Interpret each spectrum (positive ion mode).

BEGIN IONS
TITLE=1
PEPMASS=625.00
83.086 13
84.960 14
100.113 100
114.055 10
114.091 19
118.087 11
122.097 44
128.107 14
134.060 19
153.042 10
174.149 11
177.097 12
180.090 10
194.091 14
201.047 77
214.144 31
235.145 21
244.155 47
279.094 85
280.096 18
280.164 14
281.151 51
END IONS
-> Likely inorganic or metal-containing ion. This scan alone may not settle the call. Elutes at 1.7 min.

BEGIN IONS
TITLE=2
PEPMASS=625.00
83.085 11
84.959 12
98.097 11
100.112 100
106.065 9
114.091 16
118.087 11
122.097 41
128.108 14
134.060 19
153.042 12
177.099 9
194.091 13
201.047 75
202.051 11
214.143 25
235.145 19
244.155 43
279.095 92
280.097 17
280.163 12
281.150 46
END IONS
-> Likely inorganic or metal-containing ion. This scan alone may not settle the call. Elutes at 1.7 min.

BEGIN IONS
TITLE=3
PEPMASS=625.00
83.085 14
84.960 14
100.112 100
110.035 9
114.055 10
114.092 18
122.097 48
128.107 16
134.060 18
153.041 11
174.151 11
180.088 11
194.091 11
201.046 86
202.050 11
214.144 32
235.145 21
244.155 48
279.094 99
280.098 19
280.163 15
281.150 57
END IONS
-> Likely inorganic or metal-containing ion. This scan alone may not settle the call. Elutes at 1.7 min.

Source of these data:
Source given for the study: cover crops
Sample: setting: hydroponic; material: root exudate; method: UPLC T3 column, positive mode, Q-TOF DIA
Project: CoverCrop RootExudates LCMS/MS DIA
